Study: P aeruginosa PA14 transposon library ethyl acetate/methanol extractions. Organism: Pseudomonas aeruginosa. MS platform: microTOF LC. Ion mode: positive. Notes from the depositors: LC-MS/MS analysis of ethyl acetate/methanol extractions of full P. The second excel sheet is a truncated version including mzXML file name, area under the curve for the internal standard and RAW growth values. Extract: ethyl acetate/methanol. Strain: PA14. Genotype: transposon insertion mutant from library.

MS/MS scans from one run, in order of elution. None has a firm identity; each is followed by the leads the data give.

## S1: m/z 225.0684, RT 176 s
strong (>30%): 179.061 [C12H7N2+ loss of CH2O2] 207.056 [C13H7N2O+ loss of H2O]
medium (5-30%): 171.054 [C10H7N2O+ loss of C3H2O] 180.065 197.078 181.074 [C12H9N2+ loss of CO2] 208.937 209.002 140.965 159.063 208.072 153.050 172.057 152.045
Annotation: Likely phenazine-1-carboxylic acid, O=C(O)c1cccc2nc3ccccc3nc12 (C13H8N2O2, [M+H]+). This scan alone may not settle the call. Confidence 0.88.
Possible structures for C13H8N2O2 [M+H]+ (probability): phenazine-1-carboxylic acid, O=C(O)c1cccc2nc3ccccc3nc12 (88%) | other (12%)

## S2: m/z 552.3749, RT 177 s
strong (>30%): 229.153 [C11H21N2O3+] 211.143 [C11H19N2O2+] 183.151
medium (5-30%): 230.158 306.219 [C17H28N3O2+] 70.067 [C4H8N+] 212.147 244.129 [C10H18N3O4+] 268.951 342.234 [C12H32N5O6+] 322.119 184.158 126.052 346.117
Annotation: Ion C28H50N5O6+, likely [M+H]+ of C28H49N5O6; structure open. Confidence 0.90.
Possible structures for C28H49N5O6 [M+H]+ (probability): CC(C)CC(N)C(=O)N1CCCC1C(=O)NC(CC(C)C)C(=O)N1CCCC1C(=O)NC(CC(C)C)C(=O)O (17%) | CCC(C)C(N)C(=O)N1CCCC1C(=O)NC(C(=O)N1CCCC1C(=O)NC(C(=O)O)C(C)CC)C(C)CC (in silico) (16%) | other (67%)

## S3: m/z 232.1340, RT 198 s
strong (>30%): 159.068 232.133 [precursor] 186.089 [C12H12NO+ loss of C2H6O]
medium (5-30%): 172.079 158.058 [C10H8NO+ loss of C4H10O] 162.052 175.061 176.071 [C10H10NO2+ loss of C4H8] 146.058 160.069 187.087 131.072 101.952 130.064 [C9H8N+ loss of C5H10O2]
Annotation: [M+H]+ of C14H17NO2; best candidate, uncertain: 1-hydroxy-2-pentylquinolin-4-one, CCCCCc1cc(=O)c2ccccc2n1O. Likely class: Quinolines and derivatives. Confidence 0.55.
Possible structures for C14H17NO2 [M+H]+ (probability): 1-hydroxy-2-pentylquinolin-4-one, CCCCCc1cc(=O)c2ccccc2n1O (55%) | other (45%)

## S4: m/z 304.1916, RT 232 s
strong (>30%): 286.180 [C18H24NO2+ loss of H2O]
medium (5-30%): 287.180 304.191 [precursor] 159.067 198.092 185.082 184.075 186.057 160.071
weak (<5%): 199.099 176.064 158.066 146.061 132.043
Annotation: Best ion formula, uncertain: C18H26NO3+. Confidence 0.61.

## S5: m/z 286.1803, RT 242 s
strong (>30%): 286.181 [precursor] 198.090 [C13H12NO+ loss of C5H12O] 184.078
medium (5-30%): 172.075 [C11H10NO+ loss of C7H14O] 159.066 188.067 183.065 176.071 [C10H10NO2+ loss of C8H14] 160.076 [C10H10NO+ loss of C8H14O] 212.107 [C14H14NO+ loss of C4H10O] 240.137 [C16H18NO+ loss of C2H6O] 199.093 175.067 202.079
Annotation: [M+H]+ of C18H23NO2; best candidate, uncertain: 1-hydroxy-2-(non-1-en-1-yl)quinolin-4-one, CCCCCCCC=Cc1cc(=O)c2ccccc2n1O. Likely class: Quinolines and derivatives. Confidence 0.55.
Possible structures for C18H23NO2 [M+H]+ (probability): 1-hydroxy-2-(non-1-en-1-yl)quinolin-4-one, CCCCCCCC=Cc1cc(=O)c2ccccc2n1O (55%) | CCCCCC=CCc1c(C)c(O)c2ccccc2[n+]1[O-] (17%) | other (28%)

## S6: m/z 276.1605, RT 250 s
strong (>30%): 175.063 274.181 159.068
medium (5-30%): 276.162 [precursor] 188.071 [C11H10NO2+ loss of C5H12O] 162.057 [C9H8NO2+ loss of C7H14O] 172.074 [C11H10NO+ loss of C5H12O2] 202.087 [C12H12NO2+ loss of C4H10O] 186.091 [C12H12NO+ loss of C4H10O2] 146.061 [C9H8NO+ loss of C7H14O2] 176.063 160.069 147.067 273.203
Annotation: Ion C16H22NO3+, likely [M+H]+ of C16H21NO3; structure open. Likely class: Quinolines and derivatives. Confidence 0.86.
Possible structures (probability): 2-heptyl-1,3-dihydroxyquinolin-4-one, CCCCCCCc1c(O)c(=O)c2ccccc2n1O as [M+H]+ (14%) | 1-hydroxy-2-(7-hydroxyheptyl)quinolin-1-ium-4-ol, OCCCCCCCc1cc(O)c2ccccc2[n+]1O as [M+H]+ (11%) | 3-hydroxy-2-(7-hydroxyheptyl)-1H-quinolin-4-one, OCCCCCCCc1nc2ccccc2c(O)c1O as [M+H]+ (in silico) (11%) | other (64%)

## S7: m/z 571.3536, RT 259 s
strong (>30%): 286.179 [C18H24NO2+]
medium (5-30%): 288.196 [C18H26NO2+] 287.178
weak (<5%): 466.437 411.225 [C24H31N2O4+ loss of C12H16] 399.725 339.389 174.053 240.171 281.149 336.051 453.207 304.197 175.055
Annotation: Ion C36H47N2O4+, likely [2M+H]+ of C18H23NO2; structure open. This ion alone may not settle the call. Confidence 0.75.

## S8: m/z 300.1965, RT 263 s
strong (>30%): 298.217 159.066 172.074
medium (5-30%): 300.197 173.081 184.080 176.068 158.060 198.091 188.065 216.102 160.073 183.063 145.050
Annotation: Ion C19H26NO2+, likely [M+H]+ of C19H25NO2; structure open.
